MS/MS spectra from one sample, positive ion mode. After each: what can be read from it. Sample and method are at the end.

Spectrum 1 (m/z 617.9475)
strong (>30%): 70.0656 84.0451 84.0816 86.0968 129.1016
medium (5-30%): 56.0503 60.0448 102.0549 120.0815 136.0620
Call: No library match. Formula: undetermined. Small ions: 136.0620 C5H6N5+, 120.0815 C8H10N+, 102.0549 C4H8NO2+, 86.0968 C5H12N+, 84.0816 C5H10N+, 84.0451 C4H6NO+, 70.0656 C4H8N+, 60.0448 C2H6NO+, 56.0503 C3H6N+. Often a marker: 136.0620 (protonated adenine), 86.0968 (leucine or isoleucine immonium), 84.0816 (lysine or pipecolate immonium); isomers are possible.

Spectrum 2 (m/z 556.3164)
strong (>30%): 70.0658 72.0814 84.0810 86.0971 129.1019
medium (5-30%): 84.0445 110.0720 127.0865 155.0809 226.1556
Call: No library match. Formula: undetermined. Small ions: 110.0720 C5H8N3+, 86.0971 C5H12N+, 84.0810 C5H10N+, 84.0445 C4H6NO+, 72.0814 C4H10N+, 70.0658 C4H8N+. Often a marker: 86.0971 (leucine or isoleucine immonium), 84.0810 (lysine or pipecolate immonium), 70.0658 (proline immonium); isomers are possible.

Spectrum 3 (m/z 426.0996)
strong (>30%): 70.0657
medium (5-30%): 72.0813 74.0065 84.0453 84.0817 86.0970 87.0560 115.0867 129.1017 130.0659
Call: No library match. Formula: undetermined. Small ions: 130.0659 C9H8N+, 115.0867 C5H11N2O+, 87.0560 C3H7N2O+, 86.0970 C5H12N+, 84.0817 C5H10N+, 84.0453 C4H6NO+, 72.0813 C4H10N+, 70.0657 C4H8N+. Often a marker: 84.0817 (lysine or pipecolate immonium), 70.0657 (proline immonium); isomers are possible.

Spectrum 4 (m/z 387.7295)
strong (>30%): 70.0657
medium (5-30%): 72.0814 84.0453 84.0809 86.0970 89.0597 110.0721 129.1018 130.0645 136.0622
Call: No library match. Formula: undetermined. Small ions: 136.0622 C5H6N5+, 110.0721 C5H8N3+, 89.0597 C4H9O2+, 86.0970 C5H12N+, 84.0809 C5H10N+, 72.0814 C4H10N+, 70.0657 C4H8N+. Often a marker: 110.0721 (histidine immonium), 89.0597 (polyethylene glycol unit), 86.0970 (leucine or isoleucine immonium); isomers are possible.

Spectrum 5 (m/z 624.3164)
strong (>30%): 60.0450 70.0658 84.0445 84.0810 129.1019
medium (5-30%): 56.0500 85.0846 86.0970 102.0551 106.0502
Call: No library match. Formula: undetermined. Small ions: 106.0502 C3H8NO3+, 102.0551 C4H8NO2+, 86.0970 C5H12N+, 84.0810 C5H10N+, 84.0445 C4H6NO+, 70.0658 C4H8N+, 60.0450 C2H6NO+, 56.0500 C3H6N+. Often a marker: 86.0970 (leucine or isoleucine immonium), 84.0810 (lysine or pipecolate immonium), 84.0445 (glutamate or glutamine fragment); isomers are possible.

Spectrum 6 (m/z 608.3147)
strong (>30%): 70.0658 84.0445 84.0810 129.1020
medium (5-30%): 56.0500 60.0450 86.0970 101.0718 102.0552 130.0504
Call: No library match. Formula: undetermined. Small ions: 130.0504 C5H8NO3+, 102.0552 C4H8NO2+, 101.0718 C4H9N2O+, 86.0970 C5H12N+, 84.0810 C5H10N+, 84.0445 C4H6NO+, 70.0658 C4H8N+, 60.0450 C2H6NO+, 56.0500 C3H6N+. Often a marker: 86.0970 (leucine or isoleucine immonium), 84.0810 (lysine or pipecolate immonium), 84.0445 (glutamate or glutamine fragment); isomers are possible.

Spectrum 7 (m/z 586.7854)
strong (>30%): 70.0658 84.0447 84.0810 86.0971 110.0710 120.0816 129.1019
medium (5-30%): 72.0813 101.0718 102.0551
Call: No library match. Formula: undetermined. Small ions: 120.0816 C8H10N+, 102.0551 C4H8NO2+, 101.0718 C4H9N2O+, 86.0971 C5H12N+, 84.0810 C5H10N+, 84.0447 C4H6NO+, 72.0813 C4H10N+, 70.0658 C4H8N+. Often a marker: 120.0816 (phenylalanine immonium), 86.0971 (leucine or isoleucine immonium), 84.0810 (lysine or pipecolate immonium); isomers are possible.

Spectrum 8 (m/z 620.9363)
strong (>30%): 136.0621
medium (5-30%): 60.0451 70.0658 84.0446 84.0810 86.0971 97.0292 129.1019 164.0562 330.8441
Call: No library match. Formula: undetermined. Small ions: 136.0621 C5H6N5+, 97.0292 C5H5O2+, 86.0971 C5H12N+, 84.0810 C5H10N+, 84.0446 C4H6NO+, 70.0658 C4H8N+, 60.0451 C2H6NO+. Often a marker: 136.0621 (protonated adenine), 84.0810 (lysine or pipecolate immonium), 70.0658 (proline immonium); isomers are possible.

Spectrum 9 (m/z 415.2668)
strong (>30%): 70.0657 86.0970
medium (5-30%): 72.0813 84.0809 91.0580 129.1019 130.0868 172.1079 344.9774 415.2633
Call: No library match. Formula: undetermined. Small ions: 130.0868 C6H12NO2+, 86.0970 C5H12N+, 84.0809 C5H10N+, 72.0813 C4H10N+, 70.0657 C4H8N+. Often a marker: 86.0970 (leucine or isoleucine immonium), 84.0809 (lysine or pipecolate immonium), 70.0657 (proline immonium); isomers are possible.

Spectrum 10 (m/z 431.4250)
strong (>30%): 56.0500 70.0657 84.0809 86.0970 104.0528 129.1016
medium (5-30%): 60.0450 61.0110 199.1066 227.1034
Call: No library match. Formula: undetermined. Small ions: 86.0970 C5H12N+, 84.0809 C5H10N+, 70.0657 C4H8N+, 60.0450 C2H6NO+, 56.0500 C3H6N+. Often a marker: 86.0970 (leucine or isoleucine immonium), 84.0809 (lysine or pipecolate immonium), 70.0657 (proline immonium); isomers are possible.

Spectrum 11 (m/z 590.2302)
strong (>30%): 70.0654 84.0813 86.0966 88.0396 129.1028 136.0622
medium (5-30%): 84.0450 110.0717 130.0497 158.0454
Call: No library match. Formula candidates: C23H36N5O13+, score 0.25. Small ions: 158.0454 C6H8NO4+, 136.0622 C5H6N5+, 129.1028 C6H13N2O+, 110.0717 C5H8N3+, 88.0396 C3H6NO2+, 86.0966 C5H12N+, 84.0813 C5H10N+, 84.0450 C4H6NO+, 70.0654 C4H8N+. Often a marker: 136.0622 (protonated adenine), 110.0717 (histidine immonium), 86.0966 (leucine or isoleucine immonium); isomers are possible.

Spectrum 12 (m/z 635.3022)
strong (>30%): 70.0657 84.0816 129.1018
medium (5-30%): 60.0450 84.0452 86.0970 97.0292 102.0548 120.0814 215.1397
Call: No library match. Formula: undetermined. Small ions: 120.0814 C8H10N+, 102.0548 C4H8NO2+, 97.0292 C5H5O2+, 86.0970 C5H12N+, 84.0816 C5H10N+, 84.0452 C4H6NO+, 70.0657 C4H8N+, 60.0450 C2H6NO+. Often a marker: 120.0814 (phenylalanine immonium), 86.0970 (leucine or isoleucine immonium), 84.0816 (lysine or pipecolate immonium); isomers are possible.

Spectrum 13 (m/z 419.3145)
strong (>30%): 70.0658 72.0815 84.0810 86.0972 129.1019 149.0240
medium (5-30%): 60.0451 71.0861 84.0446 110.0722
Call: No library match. Formula: undetermined. Small ions: 86.0972 C5H12N+, 84.0810 C5H10N+, 84.0446 C4H6NO+, 72.0815 C4H10N+, 71.0861 C5H11+, 70.0658 C4H8N+, 60.0451 C2H6NO+. Often a marker: 86.0972 (leucine or isoleucine immonium), 84.0810 (lysine or pipecolate immonium), 84.0446 (glutamate or glutamine fragment); isomers are possible.

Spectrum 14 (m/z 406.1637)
strong (>30%): 76.0220 [C2H6NS+] 84.0445 [C4H6NO+] 156.0852 [C8H14NS+] 162.0230 [C5H8NO3S+] 259.1107
medium (5-30%): 70.0658 [C4H8N+] 81.0705 [C6H9+] 98.0968 [C6H12N+] 116.0163 [C4H6NOS+] 156.1020 [C8H14NO2+]
Call: Likely formula C16H27N3O7S ([M+H]+, ion C16H28N3O7S+). Likely class: Carboxylic acids and derivatives. Confidence 0.91.
Ranked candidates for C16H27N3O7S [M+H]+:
CCCC(CC=O)SCC(NC(=O)CCC(N)C(=O)O)C(=O)NCC(=O)O: 0.30
not listed: 0.70

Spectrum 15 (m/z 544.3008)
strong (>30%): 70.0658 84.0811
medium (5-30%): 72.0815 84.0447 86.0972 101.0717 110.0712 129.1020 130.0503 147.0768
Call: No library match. Formula: undetermined. Small ions: 147.0768 C5H11N2O3+, 130.0503 C5H8NO3+, 110.0712 C5H8N3+, 101.0717 C4H9N2O+, 86.0972 C5H12N+, 84.0811 C5H10N+, 84.0447 C4H6NO+, 72.0815 C4H10N+, 70.0658 C4H8N+. Often a marker: 110.0712 (histidine immonium), 86.0972 (leucine or isoleucine immonium), 84.0811 (lysine or pipecolate immonium); isomers are possible.

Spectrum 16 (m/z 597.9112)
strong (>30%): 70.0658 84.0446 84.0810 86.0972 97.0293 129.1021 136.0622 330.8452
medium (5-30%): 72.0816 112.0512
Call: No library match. Formula: undetermined. Small ions: 136.0622 C5H6N5+, 112.0512 C4H6N3O+, 97.0293 C5H5O2+, 86.0972 C5H12N+, 84.0810 C5H10N+, 84.0446 C4H6NO+, 72.0816 C4H10N+, 70.0658 C4H8N+. Often a marker: 136.0622 (protonated adenine), 86.0972 (leucine or isoleucine immonium), 84.0810 (lysine or pipecolate immonium); isomers are possible.

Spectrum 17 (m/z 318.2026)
strong (>30%): 70.0658 72.0814 84.0810 86.0971 159.1139
medium (5-30%): 60.0451 110.0721 129.1019 132.1026 219.1350
Call: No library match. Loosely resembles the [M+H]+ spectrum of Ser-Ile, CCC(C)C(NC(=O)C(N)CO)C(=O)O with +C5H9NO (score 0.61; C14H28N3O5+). Formula: undetermined. Small ions: 159.1139 C7H15N2O2+, 132.1026 C6H14NO2+, 110.0721 C5H8N3+, 86.0971 C5H12N+, 84.0810 C5H10N+, 72.0814 C4H10N+, 70.0658 C4H8N+, 60.0451 C2H6NO+. Often a marker: 110.0721 (histidine immonium), 86.0971 (leucine or isoleucine immonium), 84.0810 (lysine or pipecolate immonium); isomers are possible.

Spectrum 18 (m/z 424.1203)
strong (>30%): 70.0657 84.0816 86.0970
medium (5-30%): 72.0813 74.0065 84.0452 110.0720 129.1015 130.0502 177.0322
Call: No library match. Formula: undetermined. Small ions: 130.0502 C5H8NO3+, 110.0720 C5H8N3+, 86.0970 C5H12N+, 84.0816 C5H10N+, 84.0452 C4H6NO+, 72.0813 C4H10N+, 70.0657 C4H8N+. Often a marker: 110.0720 (histidine immonium), 86.0970 (leucine or isoleucine immonium), 84.0816 (lysine or pipecolate immonium); isomers are possible.

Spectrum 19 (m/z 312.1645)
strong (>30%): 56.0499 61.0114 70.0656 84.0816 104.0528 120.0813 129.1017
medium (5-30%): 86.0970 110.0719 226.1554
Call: Ion formula probably C12H26NO8+. The call may need more than this one scan. Confidence 0.68.

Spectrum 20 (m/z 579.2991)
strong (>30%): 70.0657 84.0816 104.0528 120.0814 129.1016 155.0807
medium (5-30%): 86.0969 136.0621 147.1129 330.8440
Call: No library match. Formula: undetermined. Small ions: 147.1129 C6H15N2O2+, 136.0621 C5H6N5+, 120.0814 C8H10N+, 86.0969 C5H12N+, 84.0816 C5H10N+, 70.0657 C4H8N+. Often a marker: 136.0621 (protonated adenine), 120.0814 (phenylalanine immonium), 86.0969 (leucine or isoleucine immonium); isomers are possible.

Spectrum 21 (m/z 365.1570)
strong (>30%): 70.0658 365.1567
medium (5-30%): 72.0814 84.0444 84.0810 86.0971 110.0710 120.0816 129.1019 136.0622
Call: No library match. Formula candidates: C15H21N6O5+, score 0.09. Small ions: 136.0622 C5H6N5+, 120.0816 C8H10N+, 86.0971 C5H12N+, 84.0810 C5H10N+, 84.0444 C4H6NO+, 72.0814 C4H10N+, 70.0658 C4H8N+. Often a marker: 136.0622 (protonated adenine), 120.0816 (phenylalanine immonium), 86.0971 (leucine or isoleucine immonium); isomers are possible.

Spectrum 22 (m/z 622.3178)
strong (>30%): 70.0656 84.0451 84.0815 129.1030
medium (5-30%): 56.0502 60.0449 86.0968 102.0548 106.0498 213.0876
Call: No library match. Formula candidates: C27H48N3O13+, score 0.14. Small ions: 129.1030 C6H13N2O+, 106.0498 C3H8NO3+, 102.0548 C4H8NO2+, 86.0968 C5H12N+, 84.0815 C5H10N+, 84.0451 C4H6NO+, 70.0656 C4H8N+, 60.0449 C2H6NO+, 56.0502 C3H6N+. Often a marker: 86.0968 (leucine or isoleucine immonium), 84.0815 (lysine or pipecolate immonium), 84.0451 (glutamate or glutamine fragment); isomers are possible.

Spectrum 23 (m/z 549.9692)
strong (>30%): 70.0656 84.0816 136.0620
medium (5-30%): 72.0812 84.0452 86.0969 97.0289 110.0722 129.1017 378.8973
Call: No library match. Formula: undetermined. Small ions: 136.0620 C5H6N5+, 97.0289 C5H5O2+, 86.0969 C5H12N+, 84.0816 C5H10N+, 84.0452 C4H6NO+, 72.0812 C4H10N+, 70.0656 C4H8N+. Often a marker: 136.0620 (protonated adenine), 86.0969 (leucine or isoleucine immonium), 84.0816 (lysine or pipecolate immonium); isomers are possible.

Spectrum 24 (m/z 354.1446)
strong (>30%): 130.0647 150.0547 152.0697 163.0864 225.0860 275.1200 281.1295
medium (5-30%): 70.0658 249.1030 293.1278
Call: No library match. Formula: undetermined. Small ions: 70.0658 C4H8N+. Often a marker: 70.0658 (proline immonium); isomers are possible.

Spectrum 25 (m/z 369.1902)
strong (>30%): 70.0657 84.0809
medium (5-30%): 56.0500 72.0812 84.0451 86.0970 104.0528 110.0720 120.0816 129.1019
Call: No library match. Formula: undetermined. Small ions: 120.0816 C8H10N+, 110.0720 C5H8N3+, 86.0970 C5H12N+, 84.0809 C5H10N+, 84.0451 C4H6NO+, 72.0812 C4H10N+, 70.0657 C4H8N+, 56.0500 C3H6N+. Often a marker: 120.0816 (phenylalanine immonium), 86.0970 (leucine or isoleucine immonium), 84.0809 (lysine or pipecolate immonium); isomers are possible.

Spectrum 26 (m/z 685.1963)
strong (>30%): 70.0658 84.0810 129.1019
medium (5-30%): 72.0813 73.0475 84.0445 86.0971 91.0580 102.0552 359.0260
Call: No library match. Formula: undetermined. Small ions: 102.0552 C4H8NO2+, 86.0971 C5H12N+, 84.0810 C5H10N+, 84.0445 C4H6NO+, 72.0813 C4H10N+, 70.0658 C4H8N+. Often a marker: 86.0971 (leucine or isoleucine immonium), 84.0810 (lysine or pipecolate immonium), 84.0445 (glutamate or glutamine fragment); isomers are possible.

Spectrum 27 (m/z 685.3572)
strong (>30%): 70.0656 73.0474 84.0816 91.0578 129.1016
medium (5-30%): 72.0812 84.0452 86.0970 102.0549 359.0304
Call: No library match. Formula: undetermined. Small ions: 102.0549 C4H8NO2+, 86.0970 C5H12N+, 84.0816 C5H10N+, 84.0452 C4H6NO+, 72.0812 C4H10N+, 70.0656 C4H8N+. Often a marker: 86.0970 (leucine or isoleucine immonium), 84.0816 (lysine or pipecolate immonium), 84.0452 (glutamate or glutamine fragment); isomers are possible.

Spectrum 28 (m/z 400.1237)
strong (>30%): 70.0658 [C4H8N+] 72.0814 [C4H10N+] 84.0809 [C5H10N+] 86.0970 [C5H12N+] 129.1018
medium (5-30%): 84.0446 [C4H6NO+] 110.0722 120.0814 [C8H10N+] 150.0547 [C8H8NO2+] 178.0506 [C9H8NO3+]
Call: Ion formula probably C17H22NO10+. Confidence 0.63.

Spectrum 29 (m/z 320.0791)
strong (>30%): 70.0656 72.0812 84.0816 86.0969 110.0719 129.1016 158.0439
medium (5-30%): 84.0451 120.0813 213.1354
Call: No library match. Formula: undetermined. Small ions: 120.0813 C8H10N+, 110.0719 C5H8N3+, 86.0969 C5H12N+, 84.0816 C5H10N+, 84.0451 C4H6NO+, 72.0812 C4H10N+, 70.0656 C4H8N+. Often a marker: 120.0813 (phenylalanine immonium), 110.0719 (histidine immonium), 86.0969 (leucine or isoleucine immonium); isomers are possible.

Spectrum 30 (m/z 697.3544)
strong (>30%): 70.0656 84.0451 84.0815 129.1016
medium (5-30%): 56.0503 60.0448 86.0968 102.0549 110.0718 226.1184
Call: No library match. Formula: undetermined. Small ions: 110.0718 C5H8N3+, 102.0549 C4H8NO2+, 86.0968 C5H12N+, 84.0815 C5H10N+, 84.0451 C4H6NO+, 70.0656 C4H8N+, 60.0448 C2H6NO+, 56.0503 C3H6N+. Often a marker: 86.0968 (leucine or isoleucine immonium), 84.0815 (lysine or pipecolate immonium), 84.0451 (glutamate or glutamine fragment); isomers are possible.

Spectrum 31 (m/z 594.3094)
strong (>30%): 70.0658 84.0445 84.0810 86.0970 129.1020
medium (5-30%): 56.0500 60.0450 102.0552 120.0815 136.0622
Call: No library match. Formula: undetermined. Small ions: 136.0622 C5H6N5+, 120.0815 C8H10N+, 102.0552 C4H8NO2+, 86.0970 C5H12N+, 84.0810 C5H10N+, 84.0445 C4H6NO+, 70.0658 C4H8N+, 60.0450 C2H6NO+, 56.0500 C3H6N+. Often a marker: 86.0970 (leucine or isoleucine immonium), 84.0810 (lysine or pipecolate immonium), 84.0445 (glutamate or glutamine fragment); isomers are possible.

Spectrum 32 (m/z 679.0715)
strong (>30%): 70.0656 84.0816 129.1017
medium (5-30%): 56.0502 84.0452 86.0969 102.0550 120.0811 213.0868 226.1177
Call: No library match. Formula: undetermined. Small ions: 120.0811 C8H10N+, 102.0550 C4H8NO2+, 86.0969 C5H12N+, 84.0816 C5H10N+, 84.0452 C4H6NO+, 70.0656 C4H8N+, 56.0502 C3H6N+. Often a marker: 86.0969 (leucine or isoleucine immonium), 84.0816 (lysine or pipecolate immonium), 84.0452 (glutamate or glutamine fragment); isomers are possible.

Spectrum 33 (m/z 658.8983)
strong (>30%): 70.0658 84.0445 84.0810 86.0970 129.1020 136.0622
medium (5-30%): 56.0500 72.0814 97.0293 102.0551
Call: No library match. Formula: undetermined. Small ions: 136.0622 C5H6N5+, 102.0551 C4H8NO2+, 97.0293 C5H5O2+, 86.0970 C5H12N+, 84.0810 C5H10N+, 84.0445 C4H6NO+, 72.0814 C4H10N+, 70.0658 C4H8N+, 56.0500 C3H6N+. Often a marker: 136.0622 (protonated adenine), 86.0970 (leucine or isoleucine immonium), 84.0810 (lysine or pipecolate immonium); isomers are possible.

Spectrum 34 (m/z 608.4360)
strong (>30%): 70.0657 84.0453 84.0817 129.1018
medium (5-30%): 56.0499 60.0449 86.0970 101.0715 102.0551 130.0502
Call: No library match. Formula: undetermined. Small ions: 130.0502 C5H8NO3+, 102.0551 C4H8NO2+, 101.0715 C4H9N2O+, 86.0970 C5H12N+, 84.0817 C5H10N+, 84.0453 C4H6NO+, 70.0657 C4H8N+, 60.0449 C2H6NO+, 56.0499 C3H6N+. Often a marker: 86.0970 (leucine or isoleucine immonium), 84.0817 (lysine or pipecolate immonium), 84.0453 (glutamate or glutamine fragment); isomers are possible.

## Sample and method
Species named by the depositors: Rattus norvegicus
Instrument: Thermo Q Exactive HF-X Orbitrap
Method: positive ion mode, reversed phase HSS T3
This injection: chromatography: Reversed phase; ACQUITY UPLC HSS T3 (100 x 2.1mm,1.8um); material: Rat H9C2 cell line
Study: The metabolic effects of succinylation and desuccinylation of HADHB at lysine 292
